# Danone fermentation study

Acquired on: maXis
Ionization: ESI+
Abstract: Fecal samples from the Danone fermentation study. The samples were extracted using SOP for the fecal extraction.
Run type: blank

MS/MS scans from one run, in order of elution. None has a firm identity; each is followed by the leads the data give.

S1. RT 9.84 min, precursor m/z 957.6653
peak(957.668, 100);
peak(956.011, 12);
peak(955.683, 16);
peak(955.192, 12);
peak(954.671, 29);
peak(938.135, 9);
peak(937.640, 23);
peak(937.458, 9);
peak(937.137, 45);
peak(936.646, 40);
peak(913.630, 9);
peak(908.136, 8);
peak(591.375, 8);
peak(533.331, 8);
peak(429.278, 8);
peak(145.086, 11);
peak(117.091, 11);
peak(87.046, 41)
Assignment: Low-mass fragments fit 145.086 C7H13O3+, 117.091 C6H13O2+.

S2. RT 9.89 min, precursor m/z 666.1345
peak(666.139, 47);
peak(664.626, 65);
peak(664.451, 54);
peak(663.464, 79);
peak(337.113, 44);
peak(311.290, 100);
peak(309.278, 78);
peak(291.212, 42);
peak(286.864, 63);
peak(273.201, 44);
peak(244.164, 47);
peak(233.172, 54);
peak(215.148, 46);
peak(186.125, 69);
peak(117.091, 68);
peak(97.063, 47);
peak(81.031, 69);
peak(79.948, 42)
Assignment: Ion formula probably C21H30N7O14P2+. This scan alone may not settle the call.

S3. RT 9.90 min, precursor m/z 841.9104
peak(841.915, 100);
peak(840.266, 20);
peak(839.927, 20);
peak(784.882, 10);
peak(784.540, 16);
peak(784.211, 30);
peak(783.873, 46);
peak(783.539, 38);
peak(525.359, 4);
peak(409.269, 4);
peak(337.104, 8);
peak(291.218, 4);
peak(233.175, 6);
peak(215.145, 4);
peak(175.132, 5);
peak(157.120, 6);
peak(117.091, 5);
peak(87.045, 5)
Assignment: Low-mass fragments fit 117.091 C6H13O2+, 87.045 C4H7O2+.

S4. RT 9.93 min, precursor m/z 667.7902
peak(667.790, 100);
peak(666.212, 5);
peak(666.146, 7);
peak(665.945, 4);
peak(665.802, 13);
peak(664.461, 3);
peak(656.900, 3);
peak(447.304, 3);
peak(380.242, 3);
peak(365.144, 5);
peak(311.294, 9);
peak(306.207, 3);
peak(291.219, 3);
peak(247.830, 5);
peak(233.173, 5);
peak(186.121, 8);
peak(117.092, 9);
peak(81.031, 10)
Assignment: Likely inorganic or metal-containing ion. This scan alone may not settle the call.

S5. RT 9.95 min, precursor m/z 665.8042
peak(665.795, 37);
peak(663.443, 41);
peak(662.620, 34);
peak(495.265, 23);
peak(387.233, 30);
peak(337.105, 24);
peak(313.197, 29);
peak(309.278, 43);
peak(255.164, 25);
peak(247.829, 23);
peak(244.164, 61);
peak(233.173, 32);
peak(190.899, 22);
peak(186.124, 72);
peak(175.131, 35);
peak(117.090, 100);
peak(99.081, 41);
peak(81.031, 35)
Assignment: Likely inorganic or metal-containing ion. This scan alone may not settle the call.

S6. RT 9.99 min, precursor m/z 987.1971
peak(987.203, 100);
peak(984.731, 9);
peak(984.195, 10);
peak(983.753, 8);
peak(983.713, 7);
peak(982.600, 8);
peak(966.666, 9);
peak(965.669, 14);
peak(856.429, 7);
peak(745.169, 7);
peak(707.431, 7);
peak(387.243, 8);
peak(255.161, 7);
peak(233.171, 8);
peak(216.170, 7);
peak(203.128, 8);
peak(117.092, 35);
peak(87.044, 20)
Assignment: Low-mass fragments fit 117.092 C6H13O2+, 87.044 C4H7O2+.

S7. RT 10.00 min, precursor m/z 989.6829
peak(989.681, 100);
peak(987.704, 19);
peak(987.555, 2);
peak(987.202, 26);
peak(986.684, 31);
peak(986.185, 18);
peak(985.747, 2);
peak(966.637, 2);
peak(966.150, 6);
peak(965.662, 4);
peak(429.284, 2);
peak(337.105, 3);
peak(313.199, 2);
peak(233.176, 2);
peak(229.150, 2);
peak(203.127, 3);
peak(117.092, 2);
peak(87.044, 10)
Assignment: Low-mass fragments fit 117.092 C6H13O2+, 87.044 C4H7O2+.

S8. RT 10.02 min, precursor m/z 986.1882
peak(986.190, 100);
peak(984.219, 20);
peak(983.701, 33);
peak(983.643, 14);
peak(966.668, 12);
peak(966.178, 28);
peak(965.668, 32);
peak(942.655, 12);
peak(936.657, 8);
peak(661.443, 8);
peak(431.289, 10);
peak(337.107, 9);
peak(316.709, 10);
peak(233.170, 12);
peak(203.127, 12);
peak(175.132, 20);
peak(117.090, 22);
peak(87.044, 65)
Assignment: Mass differences fit HF to 966.178. Low-mass fragments fit 87.044 C4H7O2+.

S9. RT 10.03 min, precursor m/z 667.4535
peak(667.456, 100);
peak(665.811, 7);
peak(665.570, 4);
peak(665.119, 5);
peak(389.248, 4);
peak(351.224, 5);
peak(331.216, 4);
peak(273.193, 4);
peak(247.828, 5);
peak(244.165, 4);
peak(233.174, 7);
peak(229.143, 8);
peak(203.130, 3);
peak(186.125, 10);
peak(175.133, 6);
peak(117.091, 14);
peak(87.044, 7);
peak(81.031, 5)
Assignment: Low-mass fragments fit 117.091 C6H13O2+, 87.044 C4H7O2+.

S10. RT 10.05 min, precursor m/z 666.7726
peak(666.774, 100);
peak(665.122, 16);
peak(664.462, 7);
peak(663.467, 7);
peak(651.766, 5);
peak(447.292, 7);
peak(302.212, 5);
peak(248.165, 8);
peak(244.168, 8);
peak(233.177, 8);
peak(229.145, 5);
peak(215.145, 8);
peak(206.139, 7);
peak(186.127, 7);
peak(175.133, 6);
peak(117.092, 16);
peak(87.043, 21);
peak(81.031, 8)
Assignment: Likely inorganic or metal-containing ion. This scan alone may not settle the call.

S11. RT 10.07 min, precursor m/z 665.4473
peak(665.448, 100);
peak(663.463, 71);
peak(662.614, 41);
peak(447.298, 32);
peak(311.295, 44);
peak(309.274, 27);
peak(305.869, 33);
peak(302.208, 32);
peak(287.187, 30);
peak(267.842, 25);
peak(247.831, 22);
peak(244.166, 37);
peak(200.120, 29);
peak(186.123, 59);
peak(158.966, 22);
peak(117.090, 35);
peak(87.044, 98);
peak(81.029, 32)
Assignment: Low-mass fragments fit 87.044 C4H7O2+.

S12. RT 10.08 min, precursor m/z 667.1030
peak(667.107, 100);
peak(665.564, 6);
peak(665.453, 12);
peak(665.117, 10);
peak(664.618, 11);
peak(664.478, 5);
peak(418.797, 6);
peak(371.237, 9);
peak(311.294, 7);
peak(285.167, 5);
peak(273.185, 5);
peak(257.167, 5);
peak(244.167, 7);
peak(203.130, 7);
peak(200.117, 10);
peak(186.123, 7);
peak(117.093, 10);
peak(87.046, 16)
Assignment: Likely inorganic or metal-containing ion. This scan alone may not settle the call.

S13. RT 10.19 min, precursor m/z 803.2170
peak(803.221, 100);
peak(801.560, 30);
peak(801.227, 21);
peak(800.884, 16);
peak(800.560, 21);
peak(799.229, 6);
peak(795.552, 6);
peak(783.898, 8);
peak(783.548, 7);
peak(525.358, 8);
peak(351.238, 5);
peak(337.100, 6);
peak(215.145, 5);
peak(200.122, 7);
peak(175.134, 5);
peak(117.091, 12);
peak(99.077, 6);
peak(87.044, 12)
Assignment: Low-mass fragments fit 117.091 C6H13O2+, 87.044 C4H7O2+.

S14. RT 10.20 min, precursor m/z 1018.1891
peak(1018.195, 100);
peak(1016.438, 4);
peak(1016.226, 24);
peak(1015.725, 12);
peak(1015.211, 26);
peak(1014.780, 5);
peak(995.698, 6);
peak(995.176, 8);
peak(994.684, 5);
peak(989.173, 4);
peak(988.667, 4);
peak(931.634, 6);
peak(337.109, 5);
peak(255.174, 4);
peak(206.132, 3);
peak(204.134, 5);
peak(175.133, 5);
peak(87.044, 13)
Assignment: Low-mass fragments fit 87.044 C4H7O2+.

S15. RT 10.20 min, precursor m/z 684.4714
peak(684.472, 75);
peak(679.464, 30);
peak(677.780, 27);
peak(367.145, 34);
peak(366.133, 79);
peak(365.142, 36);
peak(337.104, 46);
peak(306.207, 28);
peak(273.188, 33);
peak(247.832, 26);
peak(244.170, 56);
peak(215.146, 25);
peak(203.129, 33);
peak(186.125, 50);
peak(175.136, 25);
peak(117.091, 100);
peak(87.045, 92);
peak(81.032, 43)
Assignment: Low-mass fragments fit 117.091 C6H13O2+, 87.045 C4H7O2+.

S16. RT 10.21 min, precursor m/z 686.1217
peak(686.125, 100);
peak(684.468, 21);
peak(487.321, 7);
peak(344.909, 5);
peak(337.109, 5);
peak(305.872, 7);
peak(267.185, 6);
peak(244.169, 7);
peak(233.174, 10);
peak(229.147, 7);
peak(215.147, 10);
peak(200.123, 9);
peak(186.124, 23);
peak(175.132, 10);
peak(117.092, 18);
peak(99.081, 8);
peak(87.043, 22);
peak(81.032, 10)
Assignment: Low-mass fragments fit 99.081 C6H11O+, 87.043 C4H7O2+.

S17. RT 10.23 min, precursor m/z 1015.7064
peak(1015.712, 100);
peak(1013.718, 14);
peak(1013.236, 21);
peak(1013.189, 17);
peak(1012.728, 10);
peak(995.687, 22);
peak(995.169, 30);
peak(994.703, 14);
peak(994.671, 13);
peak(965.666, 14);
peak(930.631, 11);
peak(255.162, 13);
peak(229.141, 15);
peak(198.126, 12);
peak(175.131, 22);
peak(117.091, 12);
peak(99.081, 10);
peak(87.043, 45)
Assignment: Low-mass fragments fit 99.081 C6H11O+, 87.043 C4H7O2+.

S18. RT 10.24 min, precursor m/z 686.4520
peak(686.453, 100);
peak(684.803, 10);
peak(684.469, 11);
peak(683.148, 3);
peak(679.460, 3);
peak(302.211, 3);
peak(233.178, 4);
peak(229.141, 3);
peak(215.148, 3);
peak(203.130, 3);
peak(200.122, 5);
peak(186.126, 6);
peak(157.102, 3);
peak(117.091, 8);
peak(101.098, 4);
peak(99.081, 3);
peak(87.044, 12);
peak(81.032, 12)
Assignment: Low-mass fragments fit 117.091 C6H13O2+, 87.044 C4H7O2+.

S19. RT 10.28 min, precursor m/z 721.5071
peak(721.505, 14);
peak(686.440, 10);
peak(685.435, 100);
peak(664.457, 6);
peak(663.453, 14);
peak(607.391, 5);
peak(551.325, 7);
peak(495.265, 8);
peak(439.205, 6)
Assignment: Ion formula probably C44H70N2O4P+. Another ion of the same compound would help confirm this. Some main peaks are unassigned, so the spectrum may be mixed.

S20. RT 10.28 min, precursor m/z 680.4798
peak(677.409, 13);
peak(665.454, 13) C41H64NO4P+•;
peak(664.456, 51);
peak(663.453, 100) C42H64O4P+ loss of NH3;
peak(608.393, 12);
peak(607.389, 33) C38H56O4P+ loss of C4H11N;
peak(552.334, 13);
peak(551.330, 37) C34H48O4P+;
peak(496.268, 12);
peak(495.267, 37) C30H40O4P+;
peak(439.204, 40) C26H32O4P+;
peak(384.147, 8);
peak(383.140, 22) C22H24O4P+;
peak(366.140, 13);
peak(365.135, 62);
peak(337.104, 29);
peak(327.077, 11) C18H16O4P+;
peak(87.045, 12)
Assignment: Likely Tris(2,4-di-tert-butylphenyl)phosphate, CC(C)(C)c1ccc(OP(=O)(Oc2ccc(C(C)(C)C)cc2C(C)(C)C)Oc2ccc(C(C)(C)C)cc2C(C)(C)C)c(C(C)(C)C)c1 (C42H63O4P, [M+NH4]+).
Ranked candidates for C42H63O4P [M+NH4]+: 79% Tris(2,4-di-tert-butylphenyl)phosphate, CC(C)(C)c1ccc(OP(=O)(Oc2ccc(C(C)(C)C)cc2C(C)(C)C)Oc2ccc(C(C)(C)C)cc2C(C)(C)C)c(C(C)(C)C)c1; 21% other

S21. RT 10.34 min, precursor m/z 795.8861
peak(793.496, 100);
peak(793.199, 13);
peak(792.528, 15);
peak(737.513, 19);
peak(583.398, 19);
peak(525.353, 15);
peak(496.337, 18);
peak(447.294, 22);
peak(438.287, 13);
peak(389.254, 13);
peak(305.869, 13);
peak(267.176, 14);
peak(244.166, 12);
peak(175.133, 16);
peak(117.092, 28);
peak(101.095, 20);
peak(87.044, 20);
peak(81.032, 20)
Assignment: Low-mass fragments fit 117.092 C6H13O2+, 87.044 C4H7O2+.

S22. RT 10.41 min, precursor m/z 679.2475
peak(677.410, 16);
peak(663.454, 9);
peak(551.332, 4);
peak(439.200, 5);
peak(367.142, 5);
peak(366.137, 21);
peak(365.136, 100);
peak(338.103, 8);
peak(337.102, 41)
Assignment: Ion formula probably C35H35N8O5S+. This scan alone may not settle the call.
Ranked candidates for C35H34N8O5S [M+H]+: 13% [C-]#[N+]C(=Cc1cc2c(s1)-c1ccc(N(C)CCOC(=O)NCc3ccc(COc4nc(N)nc5nc[nH]c45)cc3)cc1C2(C)C)C(=O)OC; 8% COC(=O)C(C#N)=Cc1cc2c(s1)-c1ccc(N(C)CCOC(=O)NCc3ccc(COc4nc(N)nc5nc[nH]c45)cc3)cc1C2(C)C; 79% other

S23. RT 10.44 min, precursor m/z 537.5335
peak(537.534, 46) C34H69N2O2+ precursor;
peak(299.305, 11) C18H39N2O+;
peak(283.282, 18);
peak(282.279, 100) C18H36NO+;
peak(281.294, 13) C18H37N2+
Assignment: Tentatively N-[2-(hexadecanoylamino)ethyl]hexadecanamide, CCCCCCCCCCCCCCCC(=O)NCCNC(=O)CCCCCCCCCCCCCCC or a related isomer (C34H68N2O2, [M+H]+). Likely class: Fatty Acyls.
Ranked candidates for C34H68N2O2 [M+H]+: 68% N-[2-(hexadecanoylamino)ethyl]hexadecanamide, CCCCCCCCCCCCCCCC(=O)NCCNC(=O)CCCCCCCCCCCCCCC; 32% other

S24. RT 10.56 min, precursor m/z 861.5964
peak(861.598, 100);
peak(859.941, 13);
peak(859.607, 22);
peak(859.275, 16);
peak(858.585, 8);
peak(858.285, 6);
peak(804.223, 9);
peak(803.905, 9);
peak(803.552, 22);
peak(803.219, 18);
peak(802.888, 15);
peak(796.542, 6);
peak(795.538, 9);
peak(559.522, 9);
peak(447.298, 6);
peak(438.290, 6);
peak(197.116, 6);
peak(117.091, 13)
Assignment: Low-mass fragments fit 117.091 C6H13O2+.

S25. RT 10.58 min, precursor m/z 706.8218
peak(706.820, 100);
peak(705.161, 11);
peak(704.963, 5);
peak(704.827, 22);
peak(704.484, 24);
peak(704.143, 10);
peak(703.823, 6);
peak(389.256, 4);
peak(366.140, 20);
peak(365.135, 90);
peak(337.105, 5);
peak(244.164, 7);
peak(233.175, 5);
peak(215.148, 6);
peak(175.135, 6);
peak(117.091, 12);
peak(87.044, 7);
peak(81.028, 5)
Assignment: Low-mass fragments fit 117.091 C6H13O2+, 87.044 C4H7O2+.
